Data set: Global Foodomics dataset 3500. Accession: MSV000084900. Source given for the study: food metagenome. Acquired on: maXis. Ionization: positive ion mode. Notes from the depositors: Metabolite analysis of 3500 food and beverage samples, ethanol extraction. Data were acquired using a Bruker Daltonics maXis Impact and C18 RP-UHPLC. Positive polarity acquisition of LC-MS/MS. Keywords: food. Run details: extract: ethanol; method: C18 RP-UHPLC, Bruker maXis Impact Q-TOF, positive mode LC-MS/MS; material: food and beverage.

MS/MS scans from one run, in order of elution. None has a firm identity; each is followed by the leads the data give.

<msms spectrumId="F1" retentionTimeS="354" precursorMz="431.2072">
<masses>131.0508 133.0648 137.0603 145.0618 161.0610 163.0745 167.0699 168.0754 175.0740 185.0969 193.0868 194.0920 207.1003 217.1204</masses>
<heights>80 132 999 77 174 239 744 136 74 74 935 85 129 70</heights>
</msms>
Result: Best ion formula, uncertain: C24H31O7+. Another ion of the same compound would help confirm this. (p = 0.55).
Peak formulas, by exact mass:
- 193.0868 C11H13O3+
- 185.0969 C13H13O+
- 167.0699 C9H11O3+
- 161.0610 C10H9O2+
- 133.0648 C9H9O+

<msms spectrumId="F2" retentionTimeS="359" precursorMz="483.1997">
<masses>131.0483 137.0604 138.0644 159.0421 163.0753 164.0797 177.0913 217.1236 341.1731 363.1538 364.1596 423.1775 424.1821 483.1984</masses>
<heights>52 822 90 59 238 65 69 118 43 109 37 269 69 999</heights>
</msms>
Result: [M+Na]+ of C25H32O8; best candidate, uncertain: Diacetoxy-1,7-bis-(4-hydroxy-3-methoxy-phenyl)heptane, COc1cc(CCC(CC(CCc2ccc(O)c(OC)c2)OC(C)=O)OC(C)=O)ccc1O. Class: Diarylheptanoids. (p = 0.68).
Possible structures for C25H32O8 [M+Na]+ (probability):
- Diacetoxy-1,7-bis-(4-hydroxy-3-methoxy-phenyl)heptane, COc1cc(CCC(CC(CCc2ccc(O)c(OC)c2)OC(C)=O)OC(C)=O)ccc1O (68%)
- not listed (32%)
Peak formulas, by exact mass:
- 483.1984 C25H32NaO8+ precursor
- 423.1775 C23H28NaO6+ (C2H4O2 lost)
- 341.1731 C19H26NaO4+
- 217.1236 C14H17O2+
- 177.0913 C11H13O2+
- 163.0753 C10H11O2+
- 159.0421 C8H8NaO2+

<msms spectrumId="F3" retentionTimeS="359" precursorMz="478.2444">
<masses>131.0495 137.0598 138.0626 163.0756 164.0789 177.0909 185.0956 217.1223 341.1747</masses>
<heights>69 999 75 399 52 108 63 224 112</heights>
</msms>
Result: [M+NH4]+ of C25H32O8; best candidate, uncertain: Diacetoxy-1,7-bis-(4-hydroxy-3-methoxy-phenyl)heptane, COc1cc(CCC(CC(CCc2ccc(O)c(OC)c2)OC(C)=O)OC(C)=O)ccc1O. Class: Diarylheptanoids. (p = 0.60).
Possible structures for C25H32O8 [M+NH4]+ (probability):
- Diacetoxy-1,7-bis-(4-hydroxy-3-methoxy-phenyl)heptane, COc1cc(CCC(CC(CCc2ccc(O)c(OC)c2)OC(C)=O)OC(C)=O)ccc1O (60%)
- not listed (40%)
Peak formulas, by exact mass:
- 341.1747 C21H25O4+
- 217.1223 C14H17O2+
- 185.0956 C13H13O+
- 177.0909 C11H13O2+
- 163.0756 C10H11O2+
- 131.0495 C9H7O+

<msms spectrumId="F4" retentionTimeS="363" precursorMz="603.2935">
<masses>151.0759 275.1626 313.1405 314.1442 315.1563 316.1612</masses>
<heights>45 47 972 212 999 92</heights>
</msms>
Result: Best ion formula, uncertain: C34H44NaO8+.

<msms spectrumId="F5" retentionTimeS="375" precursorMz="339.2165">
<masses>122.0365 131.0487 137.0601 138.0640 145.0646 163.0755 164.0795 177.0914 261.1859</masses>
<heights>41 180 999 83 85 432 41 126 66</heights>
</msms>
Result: [M+H]+ of C19H30O5; a weak lead is CCCCCC(CC(O)CCc1ccc(O)c(OC)c1)OC(C)=O or something close to it. (p = 0.52).
Possible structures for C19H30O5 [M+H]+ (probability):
- [6]-Gingerdiol 3-monoacetate, CCCCCC(O)CC(CCc1ccc(O)c(OC)c1)OC(C)=O (8%)
- CCCCCC(CC(O)CCc1ccc(O)c(OC)c1)OC(C)=O (6%)
- not listed (86%)
Peak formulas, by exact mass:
- 261.1859 C17H25O2+ (C2H6O3 lost)
- 177.0914 C11H13O2+
- 163.0755 C10H11O2+
- 145.0646 C10H9O+
- 131.0487 C9H7O+

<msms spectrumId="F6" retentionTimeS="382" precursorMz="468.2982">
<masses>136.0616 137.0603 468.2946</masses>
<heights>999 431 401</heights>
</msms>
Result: Best ion formula, uncertain: C26H38N5O3+. (p = 0.76).
Peak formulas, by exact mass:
- 468.2946 C26H38N5O3+ precursor
- 136.0616 C5H6N5+

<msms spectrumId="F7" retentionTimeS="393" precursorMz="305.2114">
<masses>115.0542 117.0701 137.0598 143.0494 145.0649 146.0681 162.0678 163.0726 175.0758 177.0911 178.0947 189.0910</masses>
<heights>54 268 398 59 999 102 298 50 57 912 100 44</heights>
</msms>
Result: Likely 8-Gingerol, CCCCCCCC(O)CC(=O)CCc1ccc(O)c(OC)c1 (C19H30O4, [M+H-H2O]+). Class: Phenols. (p = 0.73).
Possible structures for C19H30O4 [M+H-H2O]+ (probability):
- 8-Gingerol, CCCCCCCC(O)CC(=O)CCc1ccc(O)c(OC)c1 (73%)
- not listed (27%)
Peak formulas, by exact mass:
- 189.0910 C12H13O2+
- 177.0911 C11H13O2+
- 175.0758 C11H11O2+
- 162.0678 C10H10O2+•
- 145.0649 C10H9O+
- 143.0494 C10H7O+
- 117.0701 C9H9+
- 115.0542 C9H7+

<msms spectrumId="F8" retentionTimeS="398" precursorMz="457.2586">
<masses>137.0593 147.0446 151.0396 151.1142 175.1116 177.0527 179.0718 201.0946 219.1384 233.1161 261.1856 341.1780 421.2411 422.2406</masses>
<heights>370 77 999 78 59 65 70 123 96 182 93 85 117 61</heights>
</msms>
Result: Best ion formula, uncertain: C27H37O6+. (p = 0.76).
Peak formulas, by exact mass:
- 261.1856 C17H25O2+
- 219.1384 C14H19O2+
- 175.1116 C12H15O+
- 151.0396 C8H7O3+
- 147.0446 C9H7O2+

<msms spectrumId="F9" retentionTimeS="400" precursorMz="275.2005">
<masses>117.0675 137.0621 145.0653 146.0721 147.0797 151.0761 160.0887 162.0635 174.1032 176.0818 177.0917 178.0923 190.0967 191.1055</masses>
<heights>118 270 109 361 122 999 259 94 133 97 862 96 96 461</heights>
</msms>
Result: Best ion formula, uncertain: C18H27O2+. Another ion of the same compound would help confirm this. (p = 0.55).
Peak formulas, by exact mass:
- 177.0917 C11H13O2+ (C7H14 lost)
- 160.0887 C11H12O+•
- 151.0761 C9H11O2+
- 146.0721 C10H10O+•
- 145.0653 C10H9O+

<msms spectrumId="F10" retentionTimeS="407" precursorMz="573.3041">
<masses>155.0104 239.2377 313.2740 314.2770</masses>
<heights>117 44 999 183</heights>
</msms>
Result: Likely the lipid LPI 16:0 (C25H49O12P, [M+H]+). (p = 0.89).
Peak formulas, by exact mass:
- 313.2740 C19H37O3+
- 239.2377 C16H31O+
- 155.0104 C3H8O5P+

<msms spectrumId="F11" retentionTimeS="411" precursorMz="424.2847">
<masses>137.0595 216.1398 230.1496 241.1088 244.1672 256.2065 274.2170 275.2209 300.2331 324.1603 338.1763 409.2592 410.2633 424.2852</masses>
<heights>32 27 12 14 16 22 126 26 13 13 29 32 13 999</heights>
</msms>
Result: Best ion formula, uncertain: C27H38NO3+. (p = 0.76).
Peak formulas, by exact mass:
- 424.2852 C27H38NO3+ precursor
- 338.1763 C21H24NO3+ (C6H14 lost)
- 324.1603 C20H22NO3+
- 300.2331 C20H30NO+
- 274.2170 C18H28NO+
- 256.2065 C18H26N+

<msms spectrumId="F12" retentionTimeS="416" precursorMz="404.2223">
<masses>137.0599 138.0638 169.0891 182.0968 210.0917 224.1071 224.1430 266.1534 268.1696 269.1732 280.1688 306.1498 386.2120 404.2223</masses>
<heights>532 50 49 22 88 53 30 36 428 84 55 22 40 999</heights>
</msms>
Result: Best ion formula, uncertain: C26H30NO3+. (p = 0.84).
Peak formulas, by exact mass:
- 404.2223 C26H30NO3+ precursor
- 386.2120 C26H28NO2+ (H2O lost)
- 306.1498 C20H20NO2+ (C6H10O lost)
- 268.1696 C18H22NO+
- 224.1430 C16H18N+
- 224.1071 C15H14NO+
- 210.0917 C14H12NO+
- 182.0968 C13H12N+

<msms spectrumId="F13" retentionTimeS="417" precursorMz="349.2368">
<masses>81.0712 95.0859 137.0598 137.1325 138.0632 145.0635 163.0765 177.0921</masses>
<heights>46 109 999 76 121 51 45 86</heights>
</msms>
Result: [M+H]+ of C21H32O4; a weak lead is [10]-Gingerdione, CCCCCCCCCC(=O)CC(=O)CCc1ccc(O)c(OC)c1 or something close to it. Class: Phenols. (p = 0.51).
Possible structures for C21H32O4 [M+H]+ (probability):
- [10]-Gingerdione, CCCCCCCCCC(=O)CC(=O)CCc1ccc(O)c(OC)c1 (35%)
- not listed (65%)
Peak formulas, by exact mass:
- 177.0921 C11H13O2+
- 163.0765 C10H11O2+
- 137.1325 C10H17+
- 95.0859 C7H11+

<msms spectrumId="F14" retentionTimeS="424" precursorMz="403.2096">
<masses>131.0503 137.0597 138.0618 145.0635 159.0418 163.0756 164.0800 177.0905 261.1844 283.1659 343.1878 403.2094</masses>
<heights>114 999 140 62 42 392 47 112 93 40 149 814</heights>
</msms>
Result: Likely Diacetoxy-6-gingerdiol, CCCCCC(CC(CCc1ccc(O)c(OC)c1)OC(C)=O)OC(C)=O or a close isomer (C21H32O6, [M+Na]+). Class: Fatty Acyls. (p = 0.76).
Possible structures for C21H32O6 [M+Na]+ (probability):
- Diacetoxy-6-gingerdiol, CCCCCC(CC(CCc1ccc(O)c(OC)c1)OC(C)=O)OC(C)=O (76%)
- not listed (24%)
Peak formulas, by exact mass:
- 403.2094 C21H32NaO6+ precursor
- 343.1878 C19H28NaO4+ (C2H4O2 lost)
- 177.0905 C11H13O2+
- 163.0756 C10H11O2+
- 159.0418 C8H8NaO2+
- 145.0635 C8H10NaO+
- 131.0503 C9H7O+

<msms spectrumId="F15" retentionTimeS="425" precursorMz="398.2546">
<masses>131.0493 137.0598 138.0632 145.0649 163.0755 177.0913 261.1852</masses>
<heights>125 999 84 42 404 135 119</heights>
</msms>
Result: [M+NH4]+ of C21H32O6; a weak lead is Diacetoxy-6-gingerdiol, CCCCCC(CC(CCc1ccc(O)c(OC)c1)OC(C)=O)OC(C)=O or something close to it. Class: Fatty Acyls. (p = 0.65).
Possible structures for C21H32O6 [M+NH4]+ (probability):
- Diacetoxy-6-gingerdiol, CCCCCC(CC(CCc1ccc(O)c(OC)c1)OC(C)=O)OC(C)=O (65%)
- not listed (35%)
Peak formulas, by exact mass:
- 261.1852 C17H25O2+
- 177.0913 C11H13O2+
- 163.0755 C10H11O2+
- 145.0649 C10H9O+
- 131.0493 C9H7O+

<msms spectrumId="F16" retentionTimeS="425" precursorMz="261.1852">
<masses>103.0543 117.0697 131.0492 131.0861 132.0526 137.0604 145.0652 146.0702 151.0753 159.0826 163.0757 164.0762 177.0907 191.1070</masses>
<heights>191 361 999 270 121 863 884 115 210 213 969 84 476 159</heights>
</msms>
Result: [M+H-H2O]+ of C17H26O3; best candidate, uncertain: Paradol, CCCCCCCC(=O)CCc1ccc(O)c(OC)c1. Class: Phenols. (p = 0.67).
Possible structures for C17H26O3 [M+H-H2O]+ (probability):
- Paradol, CCCCCCCC(=O)CCc1ccc(O)c(OC)c1 (67%)
- not listed (33%)
Peak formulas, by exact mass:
- 191.1070 C12H15O2+ (C5H10 lost)
- 177.0907 C11H13O2+ (C6H12 lost)
- 163.0757 C10H11O2+ (C7H14 lost)
- 151.0753 C9H11O2+
- 145.0652 C10H9O+
- 131.0861 C10H11+
- 131.0492 C9H7O+
- 117.0697 C9H9+
- 103.0543 C8H7+

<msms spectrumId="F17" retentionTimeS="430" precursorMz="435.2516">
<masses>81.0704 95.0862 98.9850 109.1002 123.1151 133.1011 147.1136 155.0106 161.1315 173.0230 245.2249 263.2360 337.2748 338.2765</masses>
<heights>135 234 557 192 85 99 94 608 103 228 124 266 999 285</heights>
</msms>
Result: A weak lead: LPA 18:2, C21H39O7P, [M+H]+. (p = 0.57).
Peak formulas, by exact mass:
- 337.2748 C21H37O3+ (H3PO4 lost)
- 155.0106 C3H8O5P+
- 133.1011 C10H13+
- 98.9850 H4O4P+
- 95.0862 C7H11+
- 81.0704 C6H9+

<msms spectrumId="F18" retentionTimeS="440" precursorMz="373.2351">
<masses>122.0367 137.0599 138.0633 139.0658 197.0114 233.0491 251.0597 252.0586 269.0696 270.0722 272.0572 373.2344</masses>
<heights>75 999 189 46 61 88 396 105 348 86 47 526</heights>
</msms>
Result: Likely 10-Gingerol, CCCCCCCCCC(O)CC(=O)CCc1ccc(O)c(OC)c1 or a close isomer (C21H34O4, [M+Na]+).

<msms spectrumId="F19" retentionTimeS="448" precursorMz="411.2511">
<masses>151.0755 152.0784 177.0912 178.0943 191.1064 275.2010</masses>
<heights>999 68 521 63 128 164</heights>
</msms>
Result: A weak lead: LPA 16:0, C19H39O7P, [M+H]+. A better scan would help confirm this. (p = 0.66).
Peak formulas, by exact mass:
- 275.2010 C18H27O2+
- 191.1064 C12H15O2+
- 177.0912 C11H13O2+
- 151.0755 C9H11O2+

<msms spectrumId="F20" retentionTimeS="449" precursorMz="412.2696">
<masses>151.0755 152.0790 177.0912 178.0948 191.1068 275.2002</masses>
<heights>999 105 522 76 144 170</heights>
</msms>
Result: Likely CCCCCC(CC(CCc1ccc(OC)c(OC)c1)OC(C)=O)OC(C)=O or a close isomer (C22H34O6, [M+NH4]+). Class: Fatty Acyls. (p = 0.76).
Possible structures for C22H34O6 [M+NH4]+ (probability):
- CCCCCC(CC(CCc1ccc(OC)c(OC)c1)OC(C)=O)OC(C)=O (76%)
- not listed (24%)
Peak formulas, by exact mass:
- 275.2002 C18H27O2+
- 191.1068 C12H15O2+
- 177.0912 C11H13O2+
- 151.0755 C9H11O2+

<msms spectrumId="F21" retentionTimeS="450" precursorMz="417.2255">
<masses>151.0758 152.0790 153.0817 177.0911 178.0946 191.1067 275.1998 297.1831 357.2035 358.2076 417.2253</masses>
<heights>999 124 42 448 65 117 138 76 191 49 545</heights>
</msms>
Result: Likely CCCCCC(CC(CCc1ccc(OC)c(OC)c1)OC(C)=O)OC(C)=O or a close isomer (C22H34O6, [M+Na]+). Class: Fatty Acyls. (p = 0.72).
Possible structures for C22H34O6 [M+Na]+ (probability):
- CCCCCC(CC(CCc1ccc(OC)c(OC)c1)OC(C)=O)OC(C)=O (72%)
- not listed (28%)
Peak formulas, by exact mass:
- 417.2253 C22H34NaO6+ precursor
- 357.2035 C20H30NaO4+ (C2H4O2 lost)
- 297.1831 C18H26NaO2+
- 191.1067 C12H15O2+
- 177.0911 C11H13O2+
- 151.0758 C9H11O2+

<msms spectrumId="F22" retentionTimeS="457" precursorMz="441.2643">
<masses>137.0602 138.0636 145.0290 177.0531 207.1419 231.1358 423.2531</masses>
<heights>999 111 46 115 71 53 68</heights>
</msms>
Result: Ion C27H37O5+, likely [M+H]+ of C27H36O5; structure open. (p = 0.72).
Possible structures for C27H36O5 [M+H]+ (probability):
- CC(=CCc1cc(O)cc(C)c1O)CC(=O)CC1(C)CC2C(O)=CC(O)=CC1(C)C2(C)C (14%)
- C=C(C)C(=O)CCC(=CCCC(C)=CCCC(C)=CCc1cc(O)cc(C)c1O)C(=O)O (3%)
- not listed (83%)
Peak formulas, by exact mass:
- 423.2531 C27H35O4+ (H2O lost)
- 145.0290 C9H5O2+

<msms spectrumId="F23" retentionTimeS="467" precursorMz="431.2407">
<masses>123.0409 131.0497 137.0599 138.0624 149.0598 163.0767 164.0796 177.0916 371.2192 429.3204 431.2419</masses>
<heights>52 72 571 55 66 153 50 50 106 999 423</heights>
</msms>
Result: Composition C23H36NaO6+; not identified further. Another ion of the same compound would help confirm this.

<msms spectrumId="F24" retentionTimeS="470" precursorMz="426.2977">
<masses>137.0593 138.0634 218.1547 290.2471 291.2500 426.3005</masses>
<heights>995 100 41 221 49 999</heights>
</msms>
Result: Best ion formula, uncertain: C25H41NNaO3+. Another ion of the same compound would help confirm this. (p = 0.56).
Peak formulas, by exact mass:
- 426.3005 C25H41NNaO3+ precursor
- 218.1547 C14H20NO+

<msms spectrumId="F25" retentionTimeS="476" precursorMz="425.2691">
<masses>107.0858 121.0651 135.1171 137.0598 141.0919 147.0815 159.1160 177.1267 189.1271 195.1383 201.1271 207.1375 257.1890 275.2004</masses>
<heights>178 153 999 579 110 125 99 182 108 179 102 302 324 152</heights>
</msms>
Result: Ion C27H37O4+, likely [M+H]+ of C27H36O4; structure open. (p = 0.81).
Peak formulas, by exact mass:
- 275.2004 C18H27O2+
- 207.1375 C13H19O2+
- 201.1271 C14H17O+
- 195.1383 C12H19O2+
- 189.1271 C13H17O+
- 147.0815 C10H11O+
- 141.0919 C8H13O2+
- 135.1171 C10H15+
- 121.0651 C8H9O+
- 107.0858 C8H11+

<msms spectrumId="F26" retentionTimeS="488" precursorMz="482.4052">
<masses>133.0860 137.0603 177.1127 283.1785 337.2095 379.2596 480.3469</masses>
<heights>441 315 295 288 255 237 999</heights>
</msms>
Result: Ion C25H56NO7+, likely [M+NH4]+ of C25H52O7; structure open. Some main peaks are unassigned, so the spectrum may be mixed.

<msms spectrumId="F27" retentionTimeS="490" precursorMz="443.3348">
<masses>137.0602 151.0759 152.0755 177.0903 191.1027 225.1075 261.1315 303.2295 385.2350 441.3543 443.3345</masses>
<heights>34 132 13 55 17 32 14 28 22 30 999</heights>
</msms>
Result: Best ion formula, uncertain: C23H48NaO6+. Another ion of the same compound would help confirm this.

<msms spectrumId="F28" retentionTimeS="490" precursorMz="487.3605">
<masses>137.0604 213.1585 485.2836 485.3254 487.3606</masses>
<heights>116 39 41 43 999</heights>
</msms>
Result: Best ion formula, uncertain: C25H52NaO7+. Another ion of the same compound would help confirm this.

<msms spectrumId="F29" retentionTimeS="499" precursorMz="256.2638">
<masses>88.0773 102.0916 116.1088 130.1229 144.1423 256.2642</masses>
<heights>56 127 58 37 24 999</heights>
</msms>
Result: Ion C16H34NO+, likely [M+H]+ of C16H33NO; structure open. A better scan would help confirm this. (p = 0.85).
Possible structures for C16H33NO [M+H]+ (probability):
- Palmitamide, CCCCCCCCCCCCCCCC(N)=O (29%)
- N-tetradecylacetamide, CCCCCCCCCCCCCCNC(C)=O (3%)
- not listed (68%)
Peak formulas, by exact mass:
- 256.2642 C16H34NO+ precursor
- 130.1229 C7H16NO+
- 102.0916 C5H12NO+
